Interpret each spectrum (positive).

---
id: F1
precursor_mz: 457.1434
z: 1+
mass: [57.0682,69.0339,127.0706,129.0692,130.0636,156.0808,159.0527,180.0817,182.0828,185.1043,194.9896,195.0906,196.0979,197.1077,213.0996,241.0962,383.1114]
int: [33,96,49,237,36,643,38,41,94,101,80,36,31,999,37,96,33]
Fragments with one fitting formula: 156.0808 C11H10N+, 129.0692 C10H9+, 69.0339 C4H5O+. Retention time: 411 s.

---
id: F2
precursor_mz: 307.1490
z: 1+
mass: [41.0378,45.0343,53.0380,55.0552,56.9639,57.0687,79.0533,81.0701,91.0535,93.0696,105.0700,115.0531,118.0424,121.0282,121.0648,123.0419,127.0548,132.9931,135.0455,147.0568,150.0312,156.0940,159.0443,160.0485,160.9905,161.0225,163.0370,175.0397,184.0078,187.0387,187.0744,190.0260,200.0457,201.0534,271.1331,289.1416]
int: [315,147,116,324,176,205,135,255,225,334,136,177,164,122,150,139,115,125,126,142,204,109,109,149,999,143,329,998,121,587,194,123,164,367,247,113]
Fragments with one fitting formula: 127.0548 C10H7+, 105.0700 C8H9+, 93.0696 C7H9+, 91.0535 C7H7+, 81.0701 C6H9+, 53.0380 C4H5+, 45.0343 C2H5O+, 41.0378 C3H5+. Commonly read as 91.0535 (benzyl or tropylium), though other structures fit. Retention time: 334 s.

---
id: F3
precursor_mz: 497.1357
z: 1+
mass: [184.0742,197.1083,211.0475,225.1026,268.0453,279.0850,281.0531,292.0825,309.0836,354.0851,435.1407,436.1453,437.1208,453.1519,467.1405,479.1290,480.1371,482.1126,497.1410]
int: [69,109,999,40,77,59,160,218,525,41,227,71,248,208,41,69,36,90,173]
Candidate ion formulas, none certain: C21H25N2O12+ 0.15. Retention time: 425 s.

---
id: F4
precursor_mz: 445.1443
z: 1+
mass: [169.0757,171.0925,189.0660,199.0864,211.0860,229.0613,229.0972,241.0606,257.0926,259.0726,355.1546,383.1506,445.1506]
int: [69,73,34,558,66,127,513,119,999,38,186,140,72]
Candidate ion formulas, none certain: C22H26ClN4O2S+ 0.08. Retention time: 367 s.

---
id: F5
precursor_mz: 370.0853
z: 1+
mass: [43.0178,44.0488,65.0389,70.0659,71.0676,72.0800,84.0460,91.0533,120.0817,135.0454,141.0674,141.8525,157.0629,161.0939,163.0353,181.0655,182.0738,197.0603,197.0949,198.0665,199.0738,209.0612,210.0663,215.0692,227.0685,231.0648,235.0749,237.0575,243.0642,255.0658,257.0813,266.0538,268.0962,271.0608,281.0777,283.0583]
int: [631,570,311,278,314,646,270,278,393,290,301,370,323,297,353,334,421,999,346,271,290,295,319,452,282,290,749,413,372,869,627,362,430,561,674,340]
Fragments with one fitting formula: 72.0800 C4H10N+, 70.0659 C4H8N+, 65.0389 C5H5+, 44.0488 C2H6N+, 43.0178 C2H3O+. Commonly read as 70.0659 (proline immonium), though other structures fit. Candidate ion formulas, none certain: C15H17FN3O5S+ 0.14. Retention time: 215 s.

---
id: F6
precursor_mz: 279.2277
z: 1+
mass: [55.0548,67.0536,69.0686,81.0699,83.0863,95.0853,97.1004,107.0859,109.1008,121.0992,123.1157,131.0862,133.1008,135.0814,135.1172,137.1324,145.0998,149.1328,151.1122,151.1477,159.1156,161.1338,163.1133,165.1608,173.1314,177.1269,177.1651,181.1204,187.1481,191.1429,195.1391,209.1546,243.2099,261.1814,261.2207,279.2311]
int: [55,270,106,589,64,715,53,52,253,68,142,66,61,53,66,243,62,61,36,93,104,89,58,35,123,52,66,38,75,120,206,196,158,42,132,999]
Fragments with one fitting formula: 97.1004 C7H13+, 67.0536 C5H7+, 55.0548 C4H7+. Candidate ion formulas, none certain: C13H31N2O4+ 0.15. Retention time: 431 s.

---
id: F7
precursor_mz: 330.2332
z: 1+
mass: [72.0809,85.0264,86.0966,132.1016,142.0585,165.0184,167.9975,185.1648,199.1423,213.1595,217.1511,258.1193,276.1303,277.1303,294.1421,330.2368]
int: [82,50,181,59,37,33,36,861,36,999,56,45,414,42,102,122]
Fragments with one fitting formula: 86.0966 C5H12N+, 72.0809 C4H10N+. Commonly read as 86.0966 (leucine or isoleucine immonium), though other structures fit. Retention time: 196 s.

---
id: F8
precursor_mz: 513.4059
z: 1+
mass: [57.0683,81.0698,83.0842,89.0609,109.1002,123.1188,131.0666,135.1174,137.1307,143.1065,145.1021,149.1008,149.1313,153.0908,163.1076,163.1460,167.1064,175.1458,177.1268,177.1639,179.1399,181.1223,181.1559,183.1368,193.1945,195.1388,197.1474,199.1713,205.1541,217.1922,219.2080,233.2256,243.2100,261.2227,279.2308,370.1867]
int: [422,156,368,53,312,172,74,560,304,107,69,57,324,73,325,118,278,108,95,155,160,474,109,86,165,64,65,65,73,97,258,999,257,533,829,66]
Fragments with one fitting formula: 135.1174 C10H15+, 81.0698 C6H9+. Retention time: 477 s.

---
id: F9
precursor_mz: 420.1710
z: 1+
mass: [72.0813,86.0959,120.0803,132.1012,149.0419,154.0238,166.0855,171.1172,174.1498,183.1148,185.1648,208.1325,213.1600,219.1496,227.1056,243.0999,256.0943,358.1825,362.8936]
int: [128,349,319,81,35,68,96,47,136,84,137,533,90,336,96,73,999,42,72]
Fragments with one fitting formula: 120.0803 C8H10N+, 86.0959 C5H12N+, 72.0813 C4H10N+. Commonly read as 120.0803 (phenylalanine immonium), 86.0959 (leucine or isoleucine immonium), though other structures fit. Candidate ion formulas, none certain: C21H24F2N3O4+ 0.13. Retention time: 304 s.

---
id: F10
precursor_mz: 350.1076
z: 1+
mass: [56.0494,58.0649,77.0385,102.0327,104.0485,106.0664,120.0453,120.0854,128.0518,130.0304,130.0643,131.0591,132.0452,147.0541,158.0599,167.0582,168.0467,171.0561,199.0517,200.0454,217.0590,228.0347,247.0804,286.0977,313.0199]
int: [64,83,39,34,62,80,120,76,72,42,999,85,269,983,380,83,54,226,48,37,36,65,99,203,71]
Fragments with one fitting formula: 130.0643 C9H8N+, 58.0649 C3H8N+, 56.0494 C3H6N+. Commonly read as 130.0643 (indole methylene), though other structures fit. Retention time: 225 s.

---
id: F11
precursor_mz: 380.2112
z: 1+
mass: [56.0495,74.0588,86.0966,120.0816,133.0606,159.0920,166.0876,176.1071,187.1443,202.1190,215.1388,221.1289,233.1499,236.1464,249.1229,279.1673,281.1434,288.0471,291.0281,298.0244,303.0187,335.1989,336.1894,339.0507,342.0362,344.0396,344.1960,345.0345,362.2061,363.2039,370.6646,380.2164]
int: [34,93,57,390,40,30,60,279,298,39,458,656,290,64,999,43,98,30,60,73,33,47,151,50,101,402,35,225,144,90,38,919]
Fragments with one fitting formula: 120.0816 C8H10N+, 86.0966 C5H12N+. Commonly read as 120.0816 (phenylalanine immonium), though other structures fit. Retention time: 193 s.

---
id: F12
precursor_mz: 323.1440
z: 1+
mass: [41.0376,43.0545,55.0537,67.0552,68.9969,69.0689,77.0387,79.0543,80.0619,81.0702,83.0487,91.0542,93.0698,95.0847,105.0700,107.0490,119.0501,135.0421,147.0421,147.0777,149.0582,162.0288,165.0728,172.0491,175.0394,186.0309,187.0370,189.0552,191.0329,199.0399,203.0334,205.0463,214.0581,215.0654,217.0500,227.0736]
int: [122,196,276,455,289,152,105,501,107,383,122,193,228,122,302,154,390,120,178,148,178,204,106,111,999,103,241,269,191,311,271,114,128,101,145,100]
Fragments with one fitting formula: 105.0700 C8H9+, 95.0847 C7H11+, 93.0698 C7H9+, 91.0542 C7H7+, 81.0702 C6H9+, 79.0543 C6H7+, 77.0387 C6H5+, 69.0689 C5H9+, 67.0552 C5H7+, 55.0537 C4H7+, 43.0545 C3H7+, 41.0376 C3H5+. Commonly read as 91.0542 (benzyl or tropylium), though other structures fit. Retention time: 333 s.

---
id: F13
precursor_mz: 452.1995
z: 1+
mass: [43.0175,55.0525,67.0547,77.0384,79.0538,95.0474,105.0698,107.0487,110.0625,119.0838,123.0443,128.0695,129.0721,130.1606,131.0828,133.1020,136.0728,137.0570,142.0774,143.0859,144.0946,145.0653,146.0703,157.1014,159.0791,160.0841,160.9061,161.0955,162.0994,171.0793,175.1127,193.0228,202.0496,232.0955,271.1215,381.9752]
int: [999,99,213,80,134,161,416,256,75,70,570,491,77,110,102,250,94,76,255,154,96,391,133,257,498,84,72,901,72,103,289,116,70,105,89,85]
Fragments with one fitting formula: 157.1014 C12H13+, 143.0859 C11H11+, 133.1020 C10H13+, 123.0443 C7H7O2+, 105.0698 C8H9+, 79.0538 C6H7+, 77.0384 C6H5+, 67.0547 C5H7+, 43.0175 C2H3O+. Retention time: 330 s.

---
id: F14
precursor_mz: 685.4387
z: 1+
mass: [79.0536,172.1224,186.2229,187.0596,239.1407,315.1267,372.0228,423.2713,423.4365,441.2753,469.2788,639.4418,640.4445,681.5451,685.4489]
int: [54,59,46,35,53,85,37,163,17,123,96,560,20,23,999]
Fragments with one fitting formula: 79.0536 C6H7+. Candidate ion formulas, none certain: C35H67NaO9P+ 0.13. Retention time: 444 s.

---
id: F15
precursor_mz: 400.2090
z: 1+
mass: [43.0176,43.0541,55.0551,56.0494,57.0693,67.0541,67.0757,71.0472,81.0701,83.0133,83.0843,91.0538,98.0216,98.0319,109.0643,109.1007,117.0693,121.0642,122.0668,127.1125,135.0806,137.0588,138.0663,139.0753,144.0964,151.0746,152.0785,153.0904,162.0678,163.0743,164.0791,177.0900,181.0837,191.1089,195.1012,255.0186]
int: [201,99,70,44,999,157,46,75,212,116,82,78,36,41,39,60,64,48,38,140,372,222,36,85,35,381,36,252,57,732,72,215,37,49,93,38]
Fragments with one fitting formula: 135.0806 C9H11O+, 127.1125 C8H15O+, 117.0693 C9H9+, 109.1007 C8H13+, 91.0538 C7H7+, 83.0843 C6H11+, 83.0133 C4H3O2+, 81.0701 C6H9+, 67.0541 C5H7+, 57.0693 C4H9+, 55.0551 C4H7+, 43.0541 C3H7+, 43.0176 C2H3O+. Candidate ion formulas, none certain: C23H30NO5+ 0.16. Retention time: 272 s.

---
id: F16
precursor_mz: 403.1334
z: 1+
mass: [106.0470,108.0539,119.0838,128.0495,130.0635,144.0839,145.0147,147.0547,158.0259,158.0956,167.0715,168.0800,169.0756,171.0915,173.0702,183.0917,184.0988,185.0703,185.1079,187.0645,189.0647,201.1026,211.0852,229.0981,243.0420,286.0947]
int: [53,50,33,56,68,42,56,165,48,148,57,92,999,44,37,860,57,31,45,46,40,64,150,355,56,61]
Fragments with one fitting formula: 158.0956 C11H12N+, 128.0495 C9H6N+. Retention time: 289 s.

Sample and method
Source: Penicillium atrosanguineum
MS platform: 6545 Q-TOF LC/MS
Preparation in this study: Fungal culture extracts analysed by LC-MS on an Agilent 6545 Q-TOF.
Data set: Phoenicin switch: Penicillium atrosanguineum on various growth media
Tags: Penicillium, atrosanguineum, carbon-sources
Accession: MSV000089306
